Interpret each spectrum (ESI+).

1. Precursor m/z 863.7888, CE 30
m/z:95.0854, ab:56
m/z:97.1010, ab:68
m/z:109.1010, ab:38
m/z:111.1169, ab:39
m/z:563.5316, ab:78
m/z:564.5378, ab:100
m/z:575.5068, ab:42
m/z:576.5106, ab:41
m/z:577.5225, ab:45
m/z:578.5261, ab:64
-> Ion formula probably C54H104NO6+. What was isolated is the M+1 isotope of that ion. The spectrum may be mixed. It comes off at 21.4 min.

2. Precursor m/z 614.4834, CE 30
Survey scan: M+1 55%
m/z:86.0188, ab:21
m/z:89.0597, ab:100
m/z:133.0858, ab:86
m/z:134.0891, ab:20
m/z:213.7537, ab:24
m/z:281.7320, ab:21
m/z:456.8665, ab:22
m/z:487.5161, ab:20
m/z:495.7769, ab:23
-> Ion formula probably C31H68NO10+. (p = 0.69). It comes off at 21.5 min.
Structure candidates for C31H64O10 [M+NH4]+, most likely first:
  0.22 CCCCCCCCCCCCCOCCOCCOCCOCCOCCOCCOCCOCCOCCO
  0.78 none of these
Peak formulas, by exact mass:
  133.0858: C6H13O3+
  89.0597: C4H9O2+

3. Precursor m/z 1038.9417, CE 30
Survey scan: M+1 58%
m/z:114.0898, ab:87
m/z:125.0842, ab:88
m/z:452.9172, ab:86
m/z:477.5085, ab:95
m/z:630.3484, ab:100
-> Ion formula probably C67H124NO6+. This scan alone may not settle the call. Much of the strong signal is not assigned to this ion. It comes off at 21.4 min.

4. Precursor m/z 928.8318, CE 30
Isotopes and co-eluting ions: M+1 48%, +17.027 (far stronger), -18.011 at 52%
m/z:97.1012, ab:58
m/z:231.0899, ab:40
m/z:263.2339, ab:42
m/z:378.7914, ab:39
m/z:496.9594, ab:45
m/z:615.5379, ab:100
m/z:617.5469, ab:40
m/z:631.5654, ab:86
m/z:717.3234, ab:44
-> Ion formula probably C59H110NO6+. It comes off at 21.4 min.

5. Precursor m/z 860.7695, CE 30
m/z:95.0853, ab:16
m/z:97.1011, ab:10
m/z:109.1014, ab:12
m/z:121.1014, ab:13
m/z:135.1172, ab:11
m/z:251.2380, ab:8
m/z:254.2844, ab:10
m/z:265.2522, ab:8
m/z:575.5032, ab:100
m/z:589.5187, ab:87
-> C54H102NO6+; most likely C54H98O6 as [M+NH4]+. No structure assigned. Class: Glycerolipids. (p = 0.89) The spectrum may be mixed. It comes off at 21.4 min.
Peak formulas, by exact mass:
  589.5187: C38H69O4+
  575.5032: C37H67O4+
  265.2522: C18H33O+
  254.2844: C17H36N+
  135.1172: C10H15+
  121.1014: C9H13+
  109.1014: C8H13+
  97.1011: C7H13+
  95.0853: C7H11+

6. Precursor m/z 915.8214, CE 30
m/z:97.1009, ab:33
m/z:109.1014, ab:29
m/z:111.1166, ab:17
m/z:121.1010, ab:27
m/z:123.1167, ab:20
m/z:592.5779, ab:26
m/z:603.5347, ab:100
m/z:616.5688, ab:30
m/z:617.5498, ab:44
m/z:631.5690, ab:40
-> Ion formula probably C58H108NO6+. The spectrum may be mixed. It comes off at 21.5 min.

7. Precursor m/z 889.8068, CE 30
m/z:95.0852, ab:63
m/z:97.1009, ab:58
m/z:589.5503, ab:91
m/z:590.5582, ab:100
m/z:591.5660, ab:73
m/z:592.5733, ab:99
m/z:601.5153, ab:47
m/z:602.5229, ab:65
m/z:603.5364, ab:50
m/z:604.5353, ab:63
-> Ion formula C56H106NO6+; adduct and structure open. What was isolated is the M+1 isotope of that ion. The spectrum may be mixed. It comes off at 21.4 min.

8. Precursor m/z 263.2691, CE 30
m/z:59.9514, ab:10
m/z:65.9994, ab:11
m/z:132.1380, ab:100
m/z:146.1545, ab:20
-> Ion formula probably C14H35N2O2+. This scan alone may not settle the call. (p = 0.79). It comes off at 21.4 min.
Peak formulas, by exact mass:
  146.1545: C8H20NO+
  132.1380: C7H18NO+

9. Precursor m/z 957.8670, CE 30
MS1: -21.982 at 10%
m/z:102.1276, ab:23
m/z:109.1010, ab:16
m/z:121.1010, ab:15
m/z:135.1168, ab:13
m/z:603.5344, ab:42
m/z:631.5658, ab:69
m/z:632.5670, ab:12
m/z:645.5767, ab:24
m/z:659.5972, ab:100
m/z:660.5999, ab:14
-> Ion formula C61H114NO6+; adduct and structure open. Class: Glycerolipids. What was isolated is the M+1 isotope of that ion. (p = 0.98). It comes off at 21.4 min.

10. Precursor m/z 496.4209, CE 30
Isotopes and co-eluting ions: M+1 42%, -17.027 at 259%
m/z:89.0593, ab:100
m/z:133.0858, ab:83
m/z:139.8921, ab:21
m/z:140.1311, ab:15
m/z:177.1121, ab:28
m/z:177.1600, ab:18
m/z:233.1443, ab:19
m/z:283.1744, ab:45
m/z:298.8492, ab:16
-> C26H58NO7+; most likely C26H54O7 as [M+NH4]+. No structure assigned. (p = 0.88). It comes off at 21.4 min.
Structure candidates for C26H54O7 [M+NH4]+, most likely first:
  0.30 3,6,9,12,15,18-Hexaoxadotriacontan-1-ol, CCCCCCCCCCCCCCOCCOCCOCCOCCOCCOCCO
  0.07 CCCCCCCCCCCCC(C)OCCOCCOCCOCCOCCOCCO (in silico)
  0.63 none of these
Peak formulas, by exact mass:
  283.1744: C12H27O7+

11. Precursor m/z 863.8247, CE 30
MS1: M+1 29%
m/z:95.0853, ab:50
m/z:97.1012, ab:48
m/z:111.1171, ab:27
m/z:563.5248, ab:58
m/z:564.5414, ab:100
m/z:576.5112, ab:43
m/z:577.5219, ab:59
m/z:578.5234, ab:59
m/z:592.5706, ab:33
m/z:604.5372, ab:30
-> Ion formula probably C55H108NO5+. What was isolated is the M+1 isotope of that ion. It comes off at 21.4 min.

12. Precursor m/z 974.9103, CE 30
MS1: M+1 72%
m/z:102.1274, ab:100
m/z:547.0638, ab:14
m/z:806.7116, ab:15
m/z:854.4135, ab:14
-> Ion formula probably C62H120NO6+. Class: Glycerolipids. (p = 0.84). It comes off at 21.4 min.

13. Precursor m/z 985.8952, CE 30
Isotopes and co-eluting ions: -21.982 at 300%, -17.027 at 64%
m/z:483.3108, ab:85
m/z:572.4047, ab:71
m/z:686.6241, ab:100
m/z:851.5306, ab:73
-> Ion formula probably C63H118NO6+. What was isolated is the M+1 isotope of that ion. It comes off at 21.5 min.

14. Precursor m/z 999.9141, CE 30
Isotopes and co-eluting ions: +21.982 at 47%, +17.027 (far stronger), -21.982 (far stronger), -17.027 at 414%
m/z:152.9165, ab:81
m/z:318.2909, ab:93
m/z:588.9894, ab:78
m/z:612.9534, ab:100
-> Ion formula probably C64H120NO6+. What was isolated is the M+1 isotope of that ion. It comes off at 21.4 min.

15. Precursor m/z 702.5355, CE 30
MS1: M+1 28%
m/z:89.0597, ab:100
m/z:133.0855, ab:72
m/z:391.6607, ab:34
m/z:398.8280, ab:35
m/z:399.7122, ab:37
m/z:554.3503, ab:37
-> Ion formula probably C35H76NO12+. (p = 0.55). It comes off at 21.5 min.
Peak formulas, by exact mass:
  133.0855: C6H13O3+
  89.0597: C4H9O2+

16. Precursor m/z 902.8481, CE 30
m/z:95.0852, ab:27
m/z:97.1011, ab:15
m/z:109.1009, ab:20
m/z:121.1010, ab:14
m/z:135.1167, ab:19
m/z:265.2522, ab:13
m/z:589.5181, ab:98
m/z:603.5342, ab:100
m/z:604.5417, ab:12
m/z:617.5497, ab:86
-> Low-mass fragments fit 135.1167 C10H15+, 121.1010 C9H13+, 109.1009 C8H13+, 97.1011 C7H13+, 95.0852 C7H11+. No formula scored well. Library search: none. The spectrum may be mixed. It comes off at 21.4 min.

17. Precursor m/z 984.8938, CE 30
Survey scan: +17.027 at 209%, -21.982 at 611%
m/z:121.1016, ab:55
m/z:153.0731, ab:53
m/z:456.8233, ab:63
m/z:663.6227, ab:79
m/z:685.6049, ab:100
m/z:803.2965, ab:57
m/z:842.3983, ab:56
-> Ion formula C61H119NNaO6+; adduct and structure open. Another ion of the same compound would help confirm this. It comes off at 21.5 min.

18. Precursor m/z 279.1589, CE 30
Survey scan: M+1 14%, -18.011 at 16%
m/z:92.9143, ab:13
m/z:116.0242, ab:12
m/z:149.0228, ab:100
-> C16H23O4+; most likely C16H22O4 as [M+H]+. No structure assigned. Class: Benzene and substituted derivatives. (p = 0.73). It comes off at 21.4 min.
Structure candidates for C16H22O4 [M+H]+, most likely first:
  0.26 Dibutyl phthalate, CCCCOC(=O)c1ccccc1C(=O)OCCCC
  0.05 Octyl hydrogen phthalate, CCCCCCCCOC(=O)c1ccccc1C(=O)O
  0.04 Diisobutyl phthalate, CC(C)COC(=O)c1ccccc1C(=O)OCC(C)C
  0.03 MEHP, CCCCC(CC)COC(=O)c1ccccc1C(=O)O
  0.62 none of these
Peak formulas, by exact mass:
  149.0228: C8H5O3+

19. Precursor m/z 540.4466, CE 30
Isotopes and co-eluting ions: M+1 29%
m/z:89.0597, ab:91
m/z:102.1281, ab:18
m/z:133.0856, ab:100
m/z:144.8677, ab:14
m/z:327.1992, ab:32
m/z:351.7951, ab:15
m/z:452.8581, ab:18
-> Tentatively CCCCCCCCCCCCCCOCCOCCOCCOCCOCCOCCOCCO or a related isomer (C28H58O8, [M+NH4]+). Class: Organooxygen compounds. (p = 0.58). It comes off at 21.4 min.
Structure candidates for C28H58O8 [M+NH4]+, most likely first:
  0.58 CCCCCCCCCCCCCCOCCOCCOCCOCCOCCOCCOCCO
  0.42 none of these

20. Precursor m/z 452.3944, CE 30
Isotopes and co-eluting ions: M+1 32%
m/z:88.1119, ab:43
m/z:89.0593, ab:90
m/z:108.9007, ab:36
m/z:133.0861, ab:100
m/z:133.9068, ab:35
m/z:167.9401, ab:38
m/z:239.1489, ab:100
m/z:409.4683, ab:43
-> Ion formula probably C24H54NO6+. Class: Organooxygen compounds. (p = 0.80). It comes off at 21.5 min.
Peak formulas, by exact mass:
  239.1489: C10H23O6+

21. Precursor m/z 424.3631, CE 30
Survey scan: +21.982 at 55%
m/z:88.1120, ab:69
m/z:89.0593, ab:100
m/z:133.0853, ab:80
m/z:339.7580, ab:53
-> Ion formula probably C22H50NO6+. (p = 0.62). It comes off at 21.4 min.

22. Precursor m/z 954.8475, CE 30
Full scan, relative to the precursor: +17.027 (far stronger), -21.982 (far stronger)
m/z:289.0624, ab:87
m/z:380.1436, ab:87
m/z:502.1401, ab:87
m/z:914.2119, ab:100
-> Ion formula probably C61H112NO6+. This scan alone may not settle the call. It comes off at 21.5 min.

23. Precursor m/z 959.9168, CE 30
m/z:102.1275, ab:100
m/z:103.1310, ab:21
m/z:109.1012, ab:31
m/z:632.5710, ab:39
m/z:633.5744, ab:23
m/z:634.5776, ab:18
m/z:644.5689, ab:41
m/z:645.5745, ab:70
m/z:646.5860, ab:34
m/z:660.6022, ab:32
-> Low-mass fragments fit 109.1012 C8H13+, 102.1275 C6H16N+. No formula scored well. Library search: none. The spectrum may be mixed. It comes off at 21.4 min.

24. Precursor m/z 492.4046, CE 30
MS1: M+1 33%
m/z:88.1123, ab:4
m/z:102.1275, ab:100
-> Ion formula probably C30H54NO4+. (p = 0.85). It comes off at 21.4 min.
Peak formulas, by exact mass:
  102.1275: C6H16N+
  88.1123: C5H14N+

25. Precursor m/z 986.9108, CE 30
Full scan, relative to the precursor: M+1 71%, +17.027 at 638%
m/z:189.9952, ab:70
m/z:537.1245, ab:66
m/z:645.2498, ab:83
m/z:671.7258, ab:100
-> Ion formula probably C63H120NO6+. Much of the strong signal is not assigned to this ion. It comes off at 21.4 min.

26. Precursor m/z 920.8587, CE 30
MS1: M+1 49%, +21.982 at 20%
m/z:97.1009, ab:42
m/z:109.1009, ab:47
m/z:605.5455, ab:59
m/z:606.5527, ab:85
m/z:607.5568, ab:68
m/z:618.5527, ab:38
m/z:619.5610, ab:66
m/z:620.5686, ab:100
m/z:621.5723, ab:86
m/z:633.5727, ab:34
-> Low-mass fragments fit 109.1009 C8H13+, 97.1009 C7H13+. No formula scored well. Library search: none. It comes off at 21.4 min.

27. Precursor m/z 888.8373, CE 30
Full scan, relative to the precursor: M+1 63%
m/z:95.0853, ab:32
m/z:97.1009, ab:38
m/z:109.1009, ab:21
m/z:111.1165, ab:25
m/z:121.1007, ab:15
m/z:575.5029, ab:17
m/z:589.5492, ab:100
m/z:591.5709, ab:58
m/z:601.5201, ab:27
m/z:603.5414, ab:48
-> Ion formula C57H110NO5+; adduct and structure open. Class: Glycerolipids. (p = 0.98). It comes off at 21.5 min.
Peak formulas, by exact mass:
  591.5709: C39H75O3+
  575.5029: C37H67O4+
  121.1007: C9H13+
  111.1165: C8H15+
  109.1009: C8H13+
  97.1009: C7H13+
  95.0853: C7H11+

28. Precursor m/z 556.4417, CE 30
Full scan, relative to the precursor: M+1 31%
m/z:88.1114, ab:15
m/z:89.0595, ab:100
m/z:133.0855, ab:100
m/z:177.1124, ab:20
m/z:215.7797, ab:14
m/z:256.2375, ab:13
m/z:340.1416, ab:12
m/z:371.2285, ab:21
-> Likely Octaethylene glycol monododecyl ether, CCCCCCCCCCCCOCCOCCOCCOCCOCCOCCOCCOCCO or a close isomer (C28H58O9, [M+NH4]+). Class: Organooxygen compounds. (p = 0.73). It comes off at 21.4 min.
Structure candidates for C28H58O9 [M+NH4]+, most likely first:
  0.73 Octaethylene glycol monododecyl ether, CCCCCCCCCCCCOCCOCCOCCOCCOCCOCCOCCOCCO
  0.27 none of these
Peak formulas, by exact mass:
  177.1124: C8H17O4+
  133.0855: C6H13O3+
  89.0595: C4H9O2+

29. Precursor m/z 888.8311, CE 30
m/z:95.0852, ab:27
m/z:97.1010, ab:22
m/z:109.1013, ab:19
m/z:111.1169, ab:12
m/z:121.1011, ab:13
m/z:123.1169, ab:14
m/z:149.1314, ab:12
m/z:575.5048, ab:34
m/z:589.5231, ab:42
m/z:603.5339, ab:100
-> Low-mass fragments fit 123.1169 C9H15+, 121.1011 C9H13+, 111.1169 C8H15+, 109.1013 C8H13+, 97.1010 C7H13+, 95.0852 C7H11+. No formula scored well. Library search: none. The spectrum may be mixed. It comes off at 21.4 min.

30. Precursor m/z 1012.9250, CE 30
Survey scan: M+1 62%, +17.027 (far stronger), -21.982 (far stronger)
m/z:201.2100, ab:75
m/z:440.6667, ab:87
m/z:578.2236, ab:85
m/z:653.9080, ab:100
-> Ion formula probably C65H122NO6+. This scan alone may not settle the call. It comes off at 21.4 min.

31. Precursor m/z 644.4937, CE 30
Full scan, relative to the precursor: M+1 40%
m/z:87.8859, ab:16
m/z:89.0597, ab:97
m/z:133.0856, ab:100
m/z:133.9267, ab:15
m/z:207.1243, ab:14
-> Tentatively CCCCCCCCCCCCOCCOCCOCCOCCOCCOCCOCCOCCOCCOCCO or a related isomer (C32H66O11, [M+NH4]+). Class: Organooxygen compounds. (p = 0.51). It comes off at 21.4 min.
Structure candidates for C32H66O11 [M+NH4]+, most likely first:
  0.51 CCCCCCCCCCCCOCCOCCOCCOCCOCCOCCOCCOCCOCCOCCO
  0.03 CCCCCCOCCOCCOCCOCCOCCOCCOCCOCCOCCOCCOCCCCCC
  0.46 none of these
Peak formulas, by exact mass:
  207.1243: C12H17NO2+•
  133.0856: C6H13O3+
  89.0597: C4H9O2+

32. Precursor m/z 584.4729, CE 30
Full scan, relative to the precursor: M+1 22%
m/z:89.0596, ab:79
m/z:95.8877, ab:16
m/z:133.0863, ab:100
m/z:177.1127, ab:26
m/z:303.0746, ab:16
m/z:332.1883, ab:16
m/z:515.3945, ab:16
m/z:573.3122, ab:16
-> Tentatively CCCCCCCCCCCCCCOCCOCCOCCOCCOCCOCCOCCOCCO or a related isomer (C30H62O9, [M+NH4]+). Class: Organooxygen compounds. (p = 0.57). It comes off at 21.5 min.
Structure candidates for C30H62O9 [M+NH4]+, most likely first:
  0.57 CCCCCCCCCCCCCCOCCOCCOCCOCCOCCOCCOCCOCCO
  0.43 none of these
Peak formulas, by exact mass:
  177.1127: C8H17O4+
  133.0863: C6H13O3+
  89.0596: C4H9O2+

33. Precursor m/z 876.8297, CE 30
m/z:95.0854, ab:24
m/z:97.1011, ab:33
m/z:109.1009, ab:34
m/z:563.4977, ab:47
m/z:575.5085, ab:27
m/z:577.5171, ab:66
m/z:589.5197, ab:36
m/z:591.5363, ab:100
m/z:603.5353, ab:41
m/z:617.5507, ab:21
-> Ion formula probably C56H108NO5+. What was isolated is the M+2 isotope of that ion. The spectrum may be mixed. It comes off at 21.4 min.

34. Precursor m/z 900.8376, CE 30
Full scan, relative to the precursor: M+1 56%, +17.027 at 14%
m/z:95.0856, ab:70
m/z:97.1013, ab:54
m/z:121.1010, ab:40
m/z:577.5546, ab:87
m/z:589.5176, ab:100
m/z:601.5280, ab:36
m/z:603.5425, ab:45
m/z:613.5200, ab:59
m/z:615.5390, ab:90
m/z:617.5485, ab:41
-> C58H110NO5+; most likely C58H106O5 as [M+NH4]+. No structure assigned. Class: Glycerolipids. (p = 0.79). It comes off at 21.4 min.
Peak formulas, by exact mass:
  617.5485: C40H73O4+
  589.5176: C38H69O4+
  577.5546: C38H73O3+
  121.1010: C9H13+
  97.1013: C7H13+
  95.0856: C7H11+

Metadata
Organism: Caenorhabditis elegans
Acquired on: Thermo Orbitrap ID-X Tribrid
Genotype: wild type
Material: whole worms (day 1 adults)
Time: day 1 adult
Medium: NGM plates with OP50, 51 mM NaCl
Method: positive mode lipidomics, C18
Sample: sample source: C.Elegans tissue
Dataset: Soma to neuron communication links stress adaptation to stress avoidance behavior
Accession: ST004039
